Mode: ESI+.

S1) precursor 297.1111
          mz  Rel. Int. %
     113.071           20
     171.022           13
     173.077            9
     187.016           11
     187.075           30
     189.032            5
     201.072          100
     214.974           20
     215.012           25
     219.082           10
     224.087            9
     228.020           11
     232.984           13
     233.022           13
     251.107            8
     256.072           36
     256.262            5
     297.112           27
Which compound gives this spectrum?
Tentative composition C18H17O4+. This spectrum alone may not be enough to confirm it. tR 5.6 min.

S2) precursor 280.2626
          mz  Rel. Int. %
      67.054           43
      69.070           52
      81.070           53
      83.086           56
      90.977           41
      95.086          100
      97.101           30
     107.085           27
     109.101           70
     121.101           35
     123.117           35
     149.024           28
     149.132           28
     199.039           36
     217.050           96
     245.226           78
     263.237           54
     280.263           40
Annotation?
A weak lead: FA 18:2 amide, C18H33NO, [M+H]+. This scan alone may not settle the call. (p = 0.57). tR 8.1 min.
Peak formulas, by exact mass: m/z 280.263 precursor; m/z 263.237 C18H31O+ (NH3 lost); m/z 245.226 C18H29+ (H2O + NH3 lost); m/z 149.132 C11H17+; m/z 123.117 C9H15+; m/z 121.101 C9H13+; m/z 109.101 C8H13+; m/z 107.085 C8H11+; m/z 97.101 C7H13+; m/z 95.086 C7H11+; m/z 83.086 C6H11+; m/z 81.070 C6H9+; m/z 69.070 C5H9+; m/z 67.054 C5H7+

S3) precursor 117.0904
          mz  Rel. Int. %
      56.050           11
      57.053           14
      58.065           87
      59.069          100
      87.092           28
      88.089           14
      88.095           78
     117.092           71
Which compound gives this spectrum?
Tentative composition C6H13O2+. May be an in-source fragment. tR 8.1 min.

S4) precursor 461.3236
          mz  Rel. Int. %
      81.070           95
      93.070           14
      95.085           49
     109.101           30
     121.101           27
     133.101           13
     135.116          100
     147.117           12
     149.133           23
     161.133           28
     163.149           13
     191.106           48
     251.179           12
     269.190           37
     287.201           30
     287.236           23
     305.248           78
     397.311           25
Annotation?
Tentative composition C28H45O5+. (p = 0.63). tR 6.5 min.
Peak formulas, by exact mass: m/z 397.311 C27H41O2+ (CH2O2 + H2O lost); m/z 305.248 C20H33O2+; m/z 287.236 C20H31O+; m/z 287.201 C19H27O2+; m/z 269.190 C19H25O+; m/z 251.179 C19H23+; m/z 191.106 C12H15O2+; m/z 163.149 C12H19+; m/z 161.133 C12H17+; m/z 149.133 C11H17+; m/z 147.117 C11H15+; m/z 135.116 C10H15+; m/z 133.101 C10H13+; m/z 121.101 C9H13+; m/z 109.101 C8H13+; m/z 95.085 C7H11+; m/z 93.070 C7H9+; m/z 81.070 C6H9+

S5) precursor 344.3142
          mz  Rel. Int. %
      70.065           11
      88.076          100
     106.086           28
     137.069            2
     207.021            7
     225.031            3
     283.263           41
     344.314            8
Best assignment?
Tentatively N,N-bis(2-hydroxyethyl)hexadecanamide, CCCCCCCCCCCCCCCC(=O)N(CCO)CCO or a related isomer (C20H41NO3, [M+H]+). Likely class: Fatty Acyls. (p = 0.65). tR 6.7 min.
Possible structures for C20H41NO3 [M+H]+ (probability): N,N-bis(2-hydroxyethyl)hexadecanamide, CCCCCCCCCCCCCCCC(=O)N(CCO)CCO (65%); 2-(2-hydroxyethylamino)ethyl hexadecanoate, CCCCCCCCCCCCCCCC(=O)OCCNCCO (in silico) (4%); other (31%)
Peak formulas, by exact mass: m/z 344.314 precursor; m/z 283.263 C18H35O2+ (C2H7NO lost); m/z 106.086 C4H12NO2+; m/z 88.076 C4H10NO+; m/z 70.065 C4H8N+

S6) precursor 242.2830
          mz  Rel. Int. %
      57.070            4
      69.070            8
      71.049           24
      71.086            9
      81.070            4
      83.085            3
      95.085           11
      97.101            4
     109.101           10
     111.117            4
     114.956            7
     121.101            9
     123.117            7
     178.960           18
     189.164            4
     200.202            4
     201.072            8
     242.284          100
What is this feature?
Tentative composition C16H36N+. tR 6.3 min.

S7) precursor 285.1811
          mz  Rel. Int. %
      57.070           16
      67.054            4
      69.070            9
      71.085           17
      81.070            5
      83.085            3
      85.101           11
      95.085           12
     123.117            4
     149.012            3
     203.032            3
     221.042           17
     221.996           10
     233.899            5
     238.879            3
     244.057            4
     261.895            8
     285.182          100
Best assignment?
The ion is C17H26NaO2+. Another ion of the same compound would help confirm this. (p = 0.96). tR 6.8 min.
Peak formulas, by exact mass: m/z 285.182 precursor; m/z 123.117 C9H15+; m/z 95.085 C7H11+; m/z 85.101 C6H13+; m/z 83.085 C6H11+; m/z 81.070 C6H9+; m/z 71.085 C5H11+; m/z 69.070 C5H9+; m/z 67.054 C5H7+; m/z 57.070 C4H9+

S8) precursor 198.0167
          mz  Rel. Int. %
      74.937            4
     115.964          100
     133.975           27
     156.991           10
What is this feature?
Likely inorganic or metal-containing ion. (p = 0.80). tR 7.4 min.

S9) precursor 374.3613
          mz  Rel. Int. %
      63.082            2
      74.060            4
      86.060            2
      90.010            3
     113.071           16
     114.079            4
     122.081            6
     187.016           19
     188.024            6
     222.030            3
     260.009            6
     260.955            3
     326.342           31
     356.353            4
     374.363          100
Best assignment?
Tentative composition C22H48NO3+. tR 7.0 min.

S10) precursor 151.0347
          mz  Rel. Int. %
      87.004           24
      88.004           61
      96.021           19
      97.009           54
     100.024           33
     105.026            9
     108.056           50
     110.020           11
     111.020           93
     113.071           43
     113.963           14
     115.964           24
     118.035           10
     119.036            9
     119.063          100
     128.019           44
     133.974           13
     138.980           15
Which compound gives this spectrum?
No confident formula. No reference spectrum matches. tR 6.9 min.

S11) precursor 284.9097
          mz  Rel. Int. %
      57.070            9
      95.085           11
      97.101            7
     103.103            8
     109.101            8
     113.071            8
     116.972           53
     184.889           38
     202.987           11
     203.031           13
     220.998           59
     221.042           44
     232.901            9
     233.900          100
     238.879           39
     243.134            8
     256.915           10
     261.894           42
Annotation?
Likely inorganic or metal-containing ion. (p = 0.80). tR 7.5 min.

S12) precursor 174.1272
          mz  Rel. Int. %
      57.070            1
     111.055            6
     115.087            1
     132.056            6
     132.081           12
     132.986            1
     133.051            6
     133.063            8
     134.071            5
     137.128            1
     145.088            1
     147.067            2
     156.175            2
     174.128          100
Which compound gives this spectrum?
Tentative composition C12H16N+. tR 8.3 min.

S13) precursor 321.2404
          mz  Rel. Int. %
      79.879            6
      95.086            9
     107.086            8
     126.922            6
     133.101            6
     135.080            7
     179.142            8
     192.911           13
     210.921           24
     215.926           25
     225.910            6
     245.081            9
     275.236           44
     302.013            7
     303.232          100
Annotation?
Ion C20H33O3+, likely [M+H]+ of C20H32O3; structure open. (p = 0.89). tR 6.2 min.
Possible structures for C20H32O3 [M+H]+ (probability): 6-Oxocativic acid, CC1=CC(=O)C2C(C)(C)CCCC2(C)C1CCC(C)CC(=O)O (16%); 12,15-Epoxy-13,14-dimethyloctadeca-12,14,16-trienoic acid, CC=Cc1oc(CCCCCCCCCCC(=O)O)c(C)c1C (8%); other (76%)
Peak formulas, by exact mass: m/z 303.232 C20H31O2+ (H2O lost); m/z 275.236 C19H31O+ (CH2O2 lost); m/z 179.142 C12H19O+; m/z 135.080 C9H11O+; m/z 133.101 C10H13+; m/z 107.086 C8H11+; m/z 95.086 C7H11+

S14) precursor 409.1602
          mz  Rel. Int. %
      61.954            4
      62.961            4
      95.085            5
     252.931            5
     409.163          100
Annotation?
The ion is C22H26NaO6+. Another ion of the same compound would help confirm this. tR 5.8 min.

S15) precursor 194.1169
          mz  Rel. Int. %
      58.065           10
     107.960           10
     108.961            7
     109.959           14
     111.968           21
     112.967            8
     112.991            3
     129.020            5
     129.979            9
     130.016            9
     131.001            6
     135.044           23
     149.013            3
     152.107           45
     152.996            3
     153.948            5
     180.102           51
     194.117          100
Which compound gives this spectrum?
Ion C11H16NO2+, likely [M+H]+ of C11H15NO2; structure open. (p = 0.73). tR 5.5 min.
Peak formulas, by exact mass: m/z 194.117 precursor; m/z 180.102 C10H14NO2+ (CH2 lost); m/z 152.107 C9H14NO+ (C2H2O lost); m/z 135.044 C8H7O2+ (C3H9N lost); m/z 58.065 C3H8N+

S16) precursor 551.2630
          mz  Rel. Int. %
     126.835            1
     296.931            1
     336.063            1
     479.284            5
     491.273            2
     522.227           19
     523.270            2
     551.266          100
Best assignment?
Mass differences fit CO to 523.270. Candidate ion formulas, none certain: C27H44NaO8S+ (71% of fragment height). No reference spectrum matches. tR 7.7 min.

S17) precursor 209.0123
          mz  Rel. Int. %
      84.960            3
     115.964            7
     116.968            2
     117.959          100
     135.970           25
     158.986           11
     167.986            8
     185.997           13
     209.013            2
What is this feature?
Likely inorganic or metal-containing ion. (p = 0.80). tR 8.1 min.

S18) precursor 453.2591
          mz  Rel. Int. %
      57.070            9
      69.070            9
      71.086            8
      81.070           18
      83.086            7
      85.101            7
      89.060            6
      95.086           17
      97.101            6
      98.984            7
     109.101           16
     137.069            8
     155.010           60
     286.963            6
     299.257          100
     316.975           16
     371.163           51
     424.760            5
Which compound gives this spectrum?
Ion C21H42O8P+, likely [M+H]+ of C21H41O8P; structure open. Likely class: Glycerophospholipids. This scan alone may not settle the call. (p = 0.77). tR 7.3 min.
Peak formulas, by exact mass: m/z 299.257 C18H35O3+; m/z 155.010 C3H8O5P+; m/z 109.101 C8H13+; m/z 98.984 H4O4P+; m/z 97.101 C7H13+; m/z 95.086 C7H11+; m/z 89.060 C4H9O2+; m/z 85.101 C6H13+; m/z 83.086 C6H11+; m/z 81.070 C6H9+; m/z 71.086 C5H11+; m/z 69.070 C5H9+; m/z 57.070 C4H9+

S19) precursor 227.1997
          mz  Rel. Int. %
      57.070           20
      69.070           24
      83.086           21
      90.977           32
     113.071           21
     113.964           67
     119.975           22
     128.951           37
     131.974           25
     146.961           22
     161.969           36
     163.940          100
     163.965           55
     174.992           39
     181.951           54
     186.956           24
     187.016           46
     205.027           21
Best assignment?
Ion C14H27O2+, likely [M+H]+ of C14H26O2; structure open. Some main peaks are unassigned, so the spectrum may be mixed. tR 6.2 min.

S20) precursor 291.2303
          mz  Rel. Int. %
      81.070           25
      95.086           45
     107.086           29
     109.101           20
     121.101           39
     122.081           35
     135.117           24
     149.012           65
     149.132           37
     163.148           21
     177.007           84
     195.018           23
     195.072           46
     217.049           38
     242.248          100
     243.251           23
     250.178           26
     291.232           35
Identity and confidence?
Fragments with one fitting formula: 163.148 C12H19+, 149.132 C11H17+, 135.117 C10H15+, 121.101 C9H13+, 109.101 C8H13+, 107.086 C8H11+, 95.086 C7H11+, 81.070 C6H9+. No confident formula. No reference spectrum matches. tR 5.3 min.

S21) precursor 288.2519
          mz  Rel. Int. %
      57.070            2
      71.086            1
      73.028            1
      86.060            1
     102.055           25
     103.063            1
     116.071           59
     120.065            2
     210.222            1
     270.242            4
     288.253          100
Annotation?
[M+H]+ of C16H33NO3; probably 2-(dodecylamino)-3-hydroxybutanoic acid, CCCCCCCCCCCCNC(C(=O)O)C(C)O or a near isomer. (p = 0.79). tR 5.4 min.
Possible structures for C16H33NO3 [M+H]+ (probability): 2-(dodecylamino)-3-hydroxybutanoic acid, CCCCCCCCCCCCNC(C(=O)O)C(C)O (35%); 3-[2-hydroxydodecyl(methyl)amino]propanoic acid, CCCCCCCCCCC(O)CN(C)CCC(=O)O (6%); other (59%)
Peak formulas, by exact mass: m/z 288.253 precursor; m/z 270.242 C16H32NO2+ (H2O lost); m/z 116.071 C5H10NO2+; m/z 102.055 C4H8NO2+; m/z 57.070 C4H9+

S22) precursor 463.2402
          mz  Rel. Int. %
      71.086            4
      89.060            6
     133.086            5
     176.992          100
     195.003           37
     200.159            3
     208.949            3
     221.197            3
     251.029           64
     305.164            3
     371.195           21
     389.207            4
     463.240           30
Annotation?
A weak lead: LPG O-14:1, C20H41O8P, [M+Na]+. (p = 0.61). tR 7.0 min.
Peak formulas, by exact mass: m/z 463.240 precursor; m/z 389.207 C17H35NaO6P+ (C3H6O2 lost); m/z 371.195 C17H33NaO5P+ (C3H8O3 lost); m/z 251.029 C6H13NaO7P+; m/z 195.003 C3H9NaO6P+; m/z 176.992 C3H7NaO5P+; m/z 133.086 C6H13O3+; m/z 89.060 C4H9O2+

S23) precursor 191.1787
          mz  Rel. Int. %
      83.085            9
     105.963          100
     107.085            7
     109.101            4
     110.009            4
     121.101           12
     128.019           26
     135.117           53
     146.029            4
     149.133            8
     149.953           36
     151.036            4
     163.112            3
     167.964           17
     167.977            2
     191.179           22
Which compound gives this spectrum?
Tentative composition C14H23+. Some main peaks are unassigned, so the spectrum may be mixed. tR 6.3 min.

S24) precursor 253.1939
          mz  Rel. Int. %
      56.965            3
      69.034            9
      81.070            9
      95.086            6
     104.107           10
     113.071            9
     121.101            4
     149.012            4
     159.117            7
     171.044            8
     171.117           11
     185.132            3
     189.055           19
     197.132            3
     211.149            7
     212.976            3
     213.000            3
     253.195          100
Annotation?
The ion is C19H25+. This scan alone may not settle the call. tR 5.9 min.

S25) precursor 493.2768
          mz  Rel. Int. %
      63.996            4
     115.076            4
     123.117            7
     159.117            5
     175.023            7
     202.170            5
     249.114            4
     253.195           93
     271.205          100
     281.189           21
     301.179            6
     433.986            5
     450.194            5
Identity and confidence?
The ion is C27H41O8+. This scan alone may not settle the call. (p = 0.93). tR 5.5 min.
Peak formulas, by exact mass: m/z 301.179 C19H25O3+; m/z 281.189 C20H25O+; m/z 271.205 C19H27O+; m/z 253.195 C19H25+; m/z 175.023 C6H7O6+; m/z 159.117 C12H15+; m/z 123.117 C9H15+

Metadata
Source: Equus quagga boehmi
Instrument: Q Exactive
Material: feces
Extract: 50% methanol
Method: LC-MS/MS, Q Exactive, DDA
Dataset: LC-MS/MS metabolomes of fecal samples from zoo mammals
Keywords: Feces
